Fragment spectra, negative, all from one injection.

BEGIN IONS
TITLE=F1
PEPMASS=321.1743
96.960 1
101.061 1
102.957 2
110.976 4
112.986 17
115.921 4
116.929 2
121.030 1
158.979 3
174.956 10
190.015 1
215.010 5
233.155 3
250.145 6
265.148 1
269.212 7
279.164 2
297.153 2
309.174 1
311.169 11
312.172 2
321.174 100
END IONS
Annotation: Composition C15H29O5S-; not identified further. This scan alone may not settle the call.

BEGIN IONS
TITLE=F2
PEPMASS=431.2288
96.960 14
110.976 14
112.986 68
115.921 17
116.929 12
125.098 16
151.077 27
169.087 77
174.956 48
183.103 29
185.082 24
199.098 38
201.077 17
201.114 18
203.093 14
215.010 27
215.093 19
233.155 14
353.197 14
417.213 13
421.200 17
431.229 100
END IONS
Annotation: Fragments: 199.098 C10H15O4-, 183.103 C10H15O3-, 169.087 C9H13O3-. Tentative composition C21H35O9-.

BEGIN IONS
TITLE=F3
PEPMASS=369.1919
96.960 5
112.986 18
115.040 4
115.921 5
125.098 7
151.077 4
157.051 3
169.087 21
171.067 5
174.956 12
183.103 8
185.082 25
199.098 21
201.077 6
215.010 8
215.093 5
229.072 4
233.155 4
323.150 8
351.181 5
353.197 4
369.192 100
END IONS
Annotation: Tentative composition C19H29O7-.

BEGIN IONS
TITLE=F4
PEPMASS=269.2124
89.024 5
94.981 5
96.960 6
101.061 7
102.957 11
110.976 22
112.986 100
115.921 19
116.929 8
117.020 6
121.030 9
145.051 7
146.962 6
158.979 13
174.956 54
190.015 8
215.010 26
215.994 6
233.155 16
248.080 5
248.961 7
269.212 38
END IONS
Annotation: Composition C16H29O3-; not identified further. This scan alone may not settle the call. Much of the strong signal is not assigned to this ion.

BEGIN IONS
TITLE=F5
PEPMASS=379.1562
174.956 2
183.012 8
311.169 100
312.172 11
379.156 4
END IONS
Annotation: C18H28NaO5S-; most likely C17H28O3S as [M-H+HCOONa]-. No structure assigned. Another ion of the same compound would help confirm this.

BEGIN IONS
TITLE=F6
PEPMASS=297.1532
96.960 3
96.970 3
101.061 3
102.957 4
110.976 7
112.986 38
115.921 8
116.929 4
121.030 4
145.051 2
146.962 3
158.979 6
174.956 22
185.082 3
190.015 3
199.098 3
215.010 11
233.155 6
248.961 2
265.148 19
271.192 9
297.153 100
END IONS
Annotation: Composition C16H25O3S-; not identified further. This scan alone may not settle the call.

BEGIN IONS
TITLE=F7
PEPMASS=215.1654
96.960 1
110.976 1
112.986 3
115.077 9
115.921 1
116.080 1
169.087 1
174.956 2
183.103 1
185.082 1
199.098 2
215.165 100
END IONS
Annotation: Composition C12H23O3-; not identified further. This scan alone may not settle the call.

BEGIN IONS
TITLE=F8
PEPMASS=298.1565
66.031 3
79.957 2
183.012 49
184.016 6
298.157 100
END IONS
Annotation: C16H25O3S-; most likely C16H26O3S as [M-H]-. No structure assigned. What was isolated is the M+1 isotope of that ion.

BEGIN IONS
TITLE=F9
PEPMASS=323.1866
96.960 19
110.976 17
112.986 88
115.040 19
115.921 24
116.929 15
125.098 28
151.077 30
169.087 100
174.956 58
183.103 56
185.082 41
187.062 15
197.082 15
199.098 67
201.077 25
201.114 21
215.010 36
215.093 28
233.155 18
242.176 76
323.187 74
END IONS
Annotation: C18H27O5-; most likely C18H28O5 as [M-H]-. No structure assigned. This scan alone may not settle the call.

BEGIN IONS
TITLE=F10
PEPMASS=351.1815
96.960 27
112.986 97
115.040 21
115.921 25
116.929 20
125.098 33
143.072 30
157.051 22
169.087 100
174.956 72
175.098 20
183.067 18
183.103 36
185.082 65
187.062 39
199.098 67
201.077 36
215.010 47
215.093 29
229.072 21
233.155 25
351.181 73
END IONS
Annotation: Tentative composition C19H27O6-. This scan alone may not settle the call.

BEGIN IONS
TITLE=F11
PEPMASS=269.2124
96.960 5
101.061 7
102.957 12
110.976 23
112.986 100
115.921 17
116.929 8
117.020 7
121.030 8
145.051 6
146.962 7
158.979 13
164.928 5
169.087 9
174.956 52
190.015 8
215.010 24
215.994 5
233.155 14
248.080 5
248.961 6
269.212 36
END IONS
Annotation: Composition C16H29O3-; not identified further. This scan alone may not settle the call. Much of the strong signal is not assigned to this ion.

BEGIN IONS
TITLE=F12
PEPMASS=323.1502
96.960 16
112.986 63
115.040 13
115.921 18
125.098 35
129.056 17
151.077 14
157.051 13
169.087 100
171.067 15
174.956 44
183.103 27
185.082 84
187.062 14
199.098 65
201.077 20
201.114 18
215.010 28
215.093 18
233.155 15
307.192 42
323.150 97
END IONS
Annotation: Tentative composition C17H23O6-. Possibly formed in the source.

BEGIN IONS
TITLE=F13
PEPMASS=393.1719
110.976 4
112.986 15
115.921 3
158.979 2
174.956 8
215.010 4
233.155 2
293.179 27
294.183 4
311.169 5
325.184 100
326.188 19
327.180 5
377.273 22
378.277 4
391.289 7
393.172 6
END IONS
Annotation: C19H30NaO5S-; most likely C18H30O3S as [M-H+HCOONa]-. No structure assigned. Another ion of the same compound would help confirm this.

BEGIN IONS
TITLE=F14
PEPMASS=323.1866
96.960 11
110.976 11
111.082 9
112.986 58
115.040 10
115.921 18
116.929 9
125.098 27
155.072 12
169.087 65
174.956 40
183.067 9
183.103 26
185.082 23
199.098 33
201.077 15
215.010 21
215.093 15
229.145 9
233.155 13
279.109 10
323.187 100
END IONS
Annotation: C18H27O5-; most likely C18H28O5 as [M-H]-. No structure assigned. This scan alone may not settle the call.

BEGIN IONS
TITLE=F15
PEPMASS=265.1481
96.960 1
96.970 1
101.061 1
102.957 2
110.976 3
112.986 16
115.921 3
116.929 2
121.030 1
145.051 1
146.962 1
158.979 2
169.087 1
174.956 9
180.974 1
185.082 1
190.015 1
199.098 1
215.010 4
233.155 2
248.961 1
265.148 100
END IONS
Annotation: Composition C12H25O4S-; not identified further. This scan alone may not settle the call.

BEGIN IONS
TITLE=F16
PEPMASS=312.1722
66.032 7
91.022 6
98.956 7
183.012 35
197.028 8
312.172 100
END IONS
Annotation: C17H27O3S-; most likely C17H28O3S as [M-H]-. No structure assigned. What was isolated is the M+1 isotope of that ion.

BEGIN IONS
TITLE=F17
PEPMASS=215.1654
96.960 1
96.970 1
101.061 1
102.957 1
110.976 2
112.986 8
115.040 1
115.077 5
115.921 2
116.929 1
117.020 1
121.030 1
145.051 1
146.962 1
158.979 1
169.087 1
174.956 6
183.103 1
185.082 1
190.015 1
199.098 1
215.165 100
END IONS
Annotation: Composition C12H23O3-; not identified further. This scan alone may not settle the call.

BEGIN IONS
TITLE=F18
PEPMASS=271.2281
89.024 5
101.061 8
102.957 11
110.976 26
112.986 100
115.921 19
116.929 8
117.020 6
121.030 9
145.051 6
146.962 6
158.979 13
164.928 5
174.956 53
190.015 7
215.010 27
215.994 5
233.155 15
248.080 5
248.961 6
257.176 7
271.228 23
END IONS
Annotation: Composition C16H31O3-; not identified further. This scan alone may not settle the call. Much of the strong signal is not assigned to this ion.

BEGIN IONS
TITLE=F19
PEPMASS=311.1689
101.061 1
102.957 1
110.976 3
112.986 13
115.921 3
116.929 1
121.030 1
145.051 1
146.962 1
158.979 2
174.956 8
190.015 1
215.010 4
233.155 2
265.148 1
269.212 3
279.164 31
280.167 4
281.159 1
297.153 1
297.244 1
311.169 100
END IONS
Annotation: Composition C17H27O3S-; not identified further. This scan alone may not settle the call.

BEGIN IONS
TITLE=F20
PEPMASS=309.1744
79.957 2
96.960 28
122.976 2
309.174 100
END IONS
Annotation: Main product ions: 122.976 C2H3O4S-, 96.960 HO4S-. [M-H]- of C14H30O5S; probably C12-ae1s (tentative), CCCCCCCCCCCCOCCOS(=O)(=O)O or a near isomer.
Chance of each structure for C14H30O5S [M-H]-: 0.81 C12-ae1s (tentative), CCCCCCCCCCCCOCCOS(=O)(=O)O | 0.19 not listed

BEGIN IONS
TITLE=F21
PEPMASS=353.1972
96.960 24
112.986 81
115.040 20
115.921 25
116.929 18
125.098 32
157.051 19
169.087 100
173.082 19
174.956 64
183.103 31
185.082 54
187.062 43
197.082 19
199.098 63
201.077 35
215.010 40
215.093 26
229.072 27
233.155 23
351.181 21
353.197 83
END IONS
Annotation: Fragment formulas: 199.098 C10H15O4-, 185.082 C9H13O4-, 169.087 C9H13O3-. Tentative composition C19H29O6-.

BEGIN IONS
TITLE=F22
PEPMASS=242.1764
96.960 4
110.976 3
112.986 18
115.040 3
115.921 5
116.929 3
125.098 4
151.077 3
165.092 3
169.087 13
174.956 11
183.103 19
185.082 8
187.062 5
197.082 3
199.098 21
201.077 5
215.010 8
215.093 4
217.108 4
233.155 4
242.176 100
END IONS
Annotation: Composition C13H24NO3-; not identified further. This scan alone may not settle the call.
